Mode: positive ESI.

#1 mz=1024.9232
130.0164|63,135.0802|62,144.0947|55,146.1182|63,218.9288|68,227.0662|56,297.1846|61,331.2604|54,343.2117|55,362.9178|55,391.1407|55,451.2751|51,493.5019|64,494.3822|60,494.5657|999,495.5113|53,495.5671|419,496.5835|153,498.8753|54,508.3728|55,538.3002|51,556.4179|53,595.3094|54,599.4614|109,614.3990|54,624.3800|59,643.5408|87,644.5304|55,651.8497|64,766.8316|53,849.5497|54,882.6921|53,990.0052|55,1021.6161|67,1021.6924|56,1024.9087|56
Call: Ion formula probably C66H122NO6+. This scan alone may not settle the call. Retention 675 s.
Annotated peaks: m/z 135.0802 C9H11O+; m/z 297.1846 C20H25O2+; m/z 331.2604 C22H35O2+; m/z 343.2117 C18H31O6+; m/z 493.5019 C33H65O2+; m/z 494.5657 C34H72N+; m/z 495.5113 C33H67O2+; m/z 508.3728 C33H50NO3+; m/z 599.4614 C38H63O5+; m/z 644.5304 C40H70NO5+

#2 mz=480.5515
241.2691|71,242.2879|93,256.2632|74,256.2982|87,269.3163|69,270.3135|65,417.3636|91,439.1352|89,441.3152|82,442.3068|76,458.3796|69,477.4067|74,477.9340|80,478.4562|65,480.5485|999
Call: Ion formula probably C33H70N+. This scan alone may not settle the call. Retention 700 s.

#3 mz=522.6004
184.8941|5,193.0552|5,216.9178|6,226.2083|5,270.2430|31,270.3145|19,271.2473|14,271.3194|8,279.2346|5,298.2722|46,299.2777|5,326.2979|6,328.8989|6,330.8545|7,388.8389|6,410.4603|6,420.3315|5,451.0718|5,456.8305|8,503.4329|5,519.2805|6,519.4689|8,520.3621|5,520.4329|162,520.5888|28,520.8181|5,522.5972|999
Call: Ion formula probably C36H76N+. This scan alone may not settle the call. Retention 689 s.

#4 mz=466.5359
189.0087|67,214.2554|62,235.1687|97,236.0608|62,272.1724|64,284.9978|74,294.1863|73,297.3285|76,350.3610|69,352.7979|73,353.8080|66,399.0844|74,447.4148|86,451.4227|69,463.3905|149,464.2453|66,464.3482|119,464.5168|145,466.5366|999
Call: Ion formula probably C32H68N+. This scan alone may not settle the call. Retention 689 s.

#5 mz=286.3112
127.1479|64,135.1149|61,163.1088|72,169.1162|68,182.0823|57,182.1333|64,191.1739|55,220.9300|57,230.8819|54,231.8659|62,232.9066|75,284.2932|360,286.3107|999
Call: Ion formula C18H40NO+; adduct and structure open. This scan alone may not settle the call. Retention 568 s.

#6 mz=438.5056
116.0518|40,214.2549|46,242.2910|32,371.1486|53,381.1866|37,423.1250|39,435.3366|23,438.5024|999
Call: Ion formula probably C30H64N+. This scan alone may not settle the call. Retention 683 s.

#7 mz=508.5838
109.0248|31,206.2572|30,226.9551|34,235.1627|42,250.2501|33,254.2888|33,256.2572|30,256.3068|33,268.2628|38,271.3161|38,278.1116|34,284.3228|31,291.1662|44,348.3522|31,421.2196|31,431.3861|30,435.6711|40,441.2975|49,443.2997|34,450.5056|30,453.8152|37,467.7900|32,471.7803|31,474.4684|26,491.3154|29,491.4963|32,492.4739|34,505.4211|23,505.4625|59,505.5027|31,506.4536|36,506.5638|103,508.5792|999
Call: Ion formula probably C35H74N+. This scan alone may not settle the call. Retention 701 s.

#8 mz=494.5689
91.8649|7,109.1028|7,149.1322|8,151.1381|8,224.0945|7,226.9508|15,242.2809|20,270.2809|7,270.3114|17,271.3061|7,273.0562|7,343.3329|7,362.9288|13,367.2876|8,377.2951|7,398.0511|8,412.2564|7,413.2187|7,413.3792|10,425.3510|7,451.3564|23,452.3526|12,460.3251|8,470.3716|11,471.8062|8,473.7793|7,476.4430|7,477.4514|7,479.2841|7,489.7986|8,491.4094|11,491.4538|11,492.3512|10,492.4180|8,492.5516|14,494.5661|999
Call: Ion formula probably C34H72N+. This scan alone may not settle the call. Retention 626 s.

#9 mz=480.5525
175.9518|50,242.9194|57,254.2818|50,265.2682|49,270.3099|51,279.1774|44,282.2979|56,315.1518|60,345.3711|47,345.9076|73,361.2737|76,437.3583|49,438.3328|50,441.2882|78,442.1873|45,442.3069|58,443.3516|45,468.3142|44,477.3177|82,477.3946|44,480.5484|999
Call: Ion formula probably C33H70N+. This scan alone may not settle the call. Retention 665 s.

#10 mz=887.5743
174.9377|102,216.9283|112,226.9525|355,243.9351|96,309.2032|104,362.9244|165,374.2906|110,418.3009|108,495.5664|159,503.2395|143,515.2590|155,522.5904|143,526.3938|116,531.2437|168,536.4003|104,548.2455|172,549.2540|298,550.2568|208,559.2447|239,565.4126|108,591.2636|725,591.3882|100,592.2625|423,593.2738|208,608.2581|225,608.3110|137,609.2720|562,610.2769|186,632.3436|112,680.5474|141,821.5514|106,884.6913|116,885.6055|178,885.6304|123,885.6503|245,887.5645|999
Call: Ion formula probably C55H75N4O6+. Retention 720 s.
Annotated peaks: m/z 374.2906 C20H40NO5+; m/z 548.2455 C35H34NO5+; m/z 549.2540 C33H33N4O4+; m/z 550.2568 C35H36NO5+; m/z 559.2447 C37H35O5+; m/z 591.2636 C35H35N4O5+; m/z 592.2625 C37H38NO6+; m/z 593.2738 C35H37N4O5+; m/z 608.3110 C37H42N3O5+; m/z 609.2720 C35H37N4O6+; m/z 887.5645 C55H75N4O6+ precursor
Structure candidates for C55H74N4O6 [M+H]+, most likely first: Bacteriochlorophyll B, CC=C1c2cc3[nH]c4c(c3C)C(=O)C(C(=O)OC)c4c3nc(cc4[nH]c(cc(n2)C1C)c(C(C)=O)c4C)C(C)C3CCC(=O)OCC=C(C)CCCC(C)CCCC(C)CCCC(C)C 38%; other 62%

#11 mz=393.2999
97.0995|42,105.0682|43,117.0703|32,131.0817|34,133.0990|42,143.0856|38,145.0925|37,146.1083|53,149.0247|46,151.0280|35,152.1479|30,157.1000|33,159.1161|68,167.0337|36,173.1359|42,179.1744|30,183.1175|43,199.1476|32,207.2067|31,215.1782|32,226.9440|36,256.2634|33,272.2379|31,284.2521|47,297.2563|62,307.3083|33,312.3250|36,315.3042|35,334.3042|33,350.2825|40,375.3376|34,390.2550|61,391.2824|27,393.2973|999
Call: Ion formula probably C22H42NaO4+. This scan alone may not settle the call. Retention 607 s.

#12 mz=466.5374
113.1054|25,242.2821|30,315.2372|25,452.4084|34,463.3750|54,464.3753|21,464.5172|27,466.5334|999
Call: Ion formula probably C32H68N+. This scan alone may not settle the call. Retention 721 s.

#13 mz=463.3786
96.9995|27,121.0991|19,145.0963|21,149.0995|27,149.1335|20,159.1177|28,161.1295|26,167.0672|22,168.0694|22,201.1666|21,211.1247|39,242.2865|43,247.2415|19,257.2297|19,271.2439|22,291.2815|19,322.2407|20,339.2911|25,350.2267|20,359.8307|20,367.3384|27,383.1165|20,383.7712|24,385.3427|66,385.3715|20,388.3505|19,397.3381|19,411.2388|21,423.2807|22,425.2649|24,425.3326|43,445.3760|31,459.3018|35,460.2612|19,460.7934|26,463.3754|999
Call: Ion formula probably C29H51O4+. This scan alone may not settle the call. Retention 559 s.

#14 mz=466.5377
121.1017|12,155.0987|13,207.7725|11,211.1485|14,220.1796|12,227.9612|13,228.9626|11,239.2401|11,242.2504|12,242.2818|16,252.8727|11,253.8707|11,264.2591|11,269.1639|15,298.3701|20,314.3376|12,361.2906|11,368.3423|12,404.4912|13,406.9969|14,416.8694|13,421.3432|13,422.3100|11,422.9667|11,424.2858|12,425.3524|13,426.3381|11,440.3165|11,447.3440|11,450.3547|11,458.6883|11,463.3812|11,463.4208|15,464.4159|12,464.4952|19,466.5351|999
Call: Ion formula probably C32H68N+. This scan alone may not settle the call. Retention 625 s.

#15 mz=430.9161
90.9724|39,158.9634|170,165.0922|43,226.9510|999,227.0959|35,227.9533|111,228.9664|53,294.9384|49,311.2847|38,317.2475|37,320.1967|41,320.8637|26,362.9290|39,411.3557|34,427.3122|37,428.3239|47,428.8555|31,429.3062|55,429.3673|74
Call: Reads as inorganic or metal-containing ion. Retention 705 s.

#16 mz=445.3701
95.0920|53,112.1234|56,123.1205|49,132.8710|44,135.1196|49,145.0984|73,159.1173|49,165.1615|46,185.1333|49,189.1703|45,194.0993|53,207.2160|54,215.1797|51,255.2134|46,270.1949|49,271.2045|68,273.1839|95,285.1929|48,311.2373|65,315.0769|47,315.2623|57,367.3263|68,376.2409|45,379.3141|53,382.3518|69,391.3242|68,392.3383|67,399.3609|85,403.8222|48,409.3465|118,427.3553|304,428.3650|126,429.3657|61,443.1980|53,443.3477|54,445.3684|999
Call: Ion formula probably C29H49O3+. Retention 563 s.

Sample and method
Sample origin: Cyanobacteria
Acquired on: maXis
Preparation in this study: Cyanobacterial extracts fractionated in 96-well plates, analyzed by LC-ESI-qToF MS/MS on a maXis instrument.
Method: LC-ESI-qToF MS/MS, maXis
Dataset: Cyanobacteria
MassIVE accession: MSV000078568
